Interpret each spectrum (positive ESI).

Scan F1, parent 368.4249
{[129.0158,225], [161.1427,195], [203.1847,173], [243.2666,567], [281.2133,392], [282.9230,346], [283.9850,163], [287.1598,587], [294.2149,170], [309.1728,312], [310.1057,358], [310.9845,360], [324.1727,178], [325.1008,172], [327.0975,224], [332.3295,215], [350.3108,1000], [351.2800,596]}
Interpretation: Ion formula probably C25H54N+. Elutes at 16.2 min.

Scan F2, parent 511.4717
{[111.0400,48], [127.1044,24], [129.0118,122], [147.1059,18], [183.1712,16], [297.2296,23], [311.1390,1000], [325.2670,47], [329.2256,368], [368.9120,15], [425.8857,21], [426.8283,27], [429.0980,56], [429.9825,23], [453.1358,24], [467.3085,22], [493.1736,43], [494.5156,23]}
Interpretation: The ion is C32H63O4+. A better scan would help confirm this. Some main peaks are unassigned, so the spectrum may be mixed. Elutes at 0.2 min.

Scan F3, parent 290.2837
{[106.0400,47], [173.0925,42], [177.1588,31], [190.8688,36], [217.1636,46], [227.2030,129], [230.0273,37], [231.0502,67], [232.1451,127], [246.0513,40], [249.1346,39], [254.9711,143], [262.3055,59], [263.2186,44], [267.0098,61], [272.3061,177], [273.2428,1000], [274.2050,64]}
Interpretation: Ion formula probably C20H36N+. Elutes at 4.3 min.

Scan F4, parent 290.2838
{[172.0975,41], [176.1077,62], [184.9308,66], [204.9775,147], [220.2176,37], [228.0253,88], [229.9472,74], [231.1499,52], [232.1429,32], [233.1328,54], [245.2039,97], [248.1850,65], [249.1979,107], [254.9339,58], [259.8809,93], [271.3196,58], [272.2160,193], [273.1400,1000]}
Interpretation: Ion formula probably C20H36N+. Some main peaks are unassigned, so the spectrum may be mixed. Elutes at 2.3 min.

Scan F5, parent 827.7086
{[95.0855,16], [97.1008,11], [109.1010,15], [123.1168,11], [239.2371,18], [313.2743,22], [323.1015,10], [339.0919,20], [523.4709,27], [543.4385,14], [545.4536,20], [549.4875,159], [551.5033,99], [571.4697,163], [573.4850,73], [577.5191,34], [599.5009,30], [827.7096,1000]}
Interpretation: Likely formula C51H96O6 ([M+Na]+, ion C51H96NaO6+). Class: Glycerolipids. Estimated probability 0.83. Elutes at 27.8 min.
Peak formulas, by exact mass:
95.0855 = C7H11+
97.1008 = C7H13+
109.1010 = C8H13+
123.1168 = C9H15+
239.2371 = C16H31O+
313.2743 = C19H37O3+
543.4385 = C33H60NaO4+
571.4697 = C35H64NaO4+
599.5009 = C37H68NaO4+
827.7096 = C51H96NaO6+ precursor

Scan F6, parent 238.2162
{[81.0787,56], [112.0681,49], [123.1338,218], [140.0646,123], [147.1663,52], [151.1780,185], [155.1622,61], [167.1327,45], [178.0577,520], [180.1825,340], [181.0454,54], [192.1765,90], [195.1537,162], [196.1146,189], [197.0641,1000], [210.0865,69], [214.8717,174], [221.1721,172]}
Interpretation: The ion is C15H28NO+. A better scan would help confirm this. Some main peaks are unassigned, so the spectrum may be mixed. Elutes at 3.3 min.

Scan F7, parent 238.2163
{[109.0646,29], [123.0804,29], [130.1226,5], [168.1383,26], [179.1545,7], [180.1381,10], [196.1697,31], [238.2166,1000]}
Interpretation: Likely formula C15H27NO ([M+H]+, ion C15H28NO+). Estimated probability 0.87. Elutes at 7.3 min.
Peak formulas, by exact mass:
109.0646 = C7H9O+ (C8H19N lost)
123.0804 = C8H11O+ (C7H17N lost)
130.1226 = C7H16NO+ (C8H12 lost)
168.1383 = C10H18NO+ (C5H10 lost)
180.1381 = C11H18NO+ (C4H10 lost)
196.1697 = C12H22NO+ (C3H6 lost)
238.2166 = C15H28NO+ precursor

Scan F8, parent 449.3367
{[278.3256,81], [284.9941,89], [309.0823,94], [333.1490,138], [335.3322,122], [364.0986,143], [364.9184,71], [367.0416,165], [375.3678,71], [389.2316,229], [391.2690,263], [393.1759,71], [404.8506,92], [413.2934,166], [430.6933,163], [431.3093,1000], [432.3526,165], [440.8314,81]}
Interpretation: Ion formula probably C26H45N2O4+. A better scan would help confirm this. Some main peaks are unassigned, so the spectrum may be mixed. Elutes at 24.0 min.

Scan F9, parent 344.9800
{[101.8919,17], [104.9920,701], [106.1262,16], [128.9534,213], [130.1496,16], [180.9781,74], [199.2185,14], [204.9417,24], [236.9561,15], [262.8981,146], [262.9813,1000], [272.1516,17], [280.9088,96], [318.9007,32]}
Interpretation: Reads as inorganic or metal-containing ion. Estimated probability 0.80. Elutes at 2.9 min.

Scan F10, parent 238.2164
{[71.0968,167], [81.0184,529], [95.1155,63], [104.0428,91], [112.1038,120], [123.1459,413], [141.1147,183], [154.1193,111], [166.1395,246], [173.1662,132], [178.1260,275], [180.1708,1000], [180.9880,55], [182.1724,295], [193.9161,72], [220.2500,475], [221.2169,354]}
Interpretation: The ion is C15H28NO+. A better scan would help confirm this. Some main peaks are unassigned, so the spectrum may be mixed. Elutes at 8.1 min.

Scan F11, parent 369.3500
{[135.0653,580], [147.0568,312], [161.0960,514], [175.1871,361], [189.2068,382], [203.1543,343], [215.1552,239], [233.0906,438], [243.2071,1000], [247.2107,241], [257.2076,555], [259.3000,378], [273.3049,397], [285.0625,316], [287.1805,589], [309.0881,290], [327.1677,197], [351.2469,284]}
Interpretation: The ion is C27H45+. A better scan would help confirm this. Some main peaks are unassigned, so the spectrum may be mixed. Elutes at 4.8 min.

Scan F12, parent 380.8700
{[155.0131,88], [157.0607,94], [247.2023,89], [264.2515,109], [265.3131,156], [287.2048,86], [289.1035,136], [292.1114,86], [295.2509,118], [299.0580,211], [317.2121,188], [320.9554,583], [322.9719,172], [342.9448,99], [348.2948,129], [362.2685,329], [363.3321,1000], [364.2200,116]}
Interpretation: Reads as inorganic or metal-containing ion. A better scan would help confirm this. Estimated probability 0.78. Elutes at 2.9 min.

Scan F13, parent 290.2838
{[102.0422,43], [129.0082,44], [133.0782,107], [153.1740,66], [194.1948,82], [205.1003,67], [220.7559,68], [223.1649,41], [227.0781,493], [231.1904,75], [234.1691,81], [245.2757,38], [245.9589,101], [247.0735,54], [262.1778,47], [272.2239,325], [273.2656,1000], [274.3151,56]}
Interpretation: Ion formula probably C20H36N+. Some main peaks are unassigned, so the spectrum may be mixed. Elutes at 5.5 min.

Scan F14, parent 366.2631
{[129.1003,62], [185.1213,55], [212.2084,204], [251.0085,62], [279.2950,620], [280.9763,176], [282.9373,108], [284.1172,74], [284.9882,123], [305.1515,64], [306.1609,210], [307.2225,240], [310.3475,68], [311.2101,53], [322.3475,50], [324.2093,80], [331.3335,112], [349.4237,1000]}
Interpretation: Ion formula probably C21H36NO4+. A better scan would help confirm this. Some main peaks are unassigned, so the spectrum may be mixed. Elutes at 10.6 min.

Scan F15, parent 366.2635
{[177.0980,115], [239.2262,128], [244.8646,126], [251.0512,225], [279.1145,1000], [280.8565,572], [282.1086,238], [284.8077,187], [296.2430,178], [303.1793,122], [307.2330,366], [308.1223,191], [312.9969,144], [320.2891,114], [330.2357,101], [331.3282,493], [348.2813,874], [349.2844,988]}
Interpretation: Ion formula probably C21H36NO4+. Some main peaks are unassigned, so the spectrum may be mixed. Elutes at 14.3 min.

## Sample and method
Acquired on: LTQ Velos ETD
Sample: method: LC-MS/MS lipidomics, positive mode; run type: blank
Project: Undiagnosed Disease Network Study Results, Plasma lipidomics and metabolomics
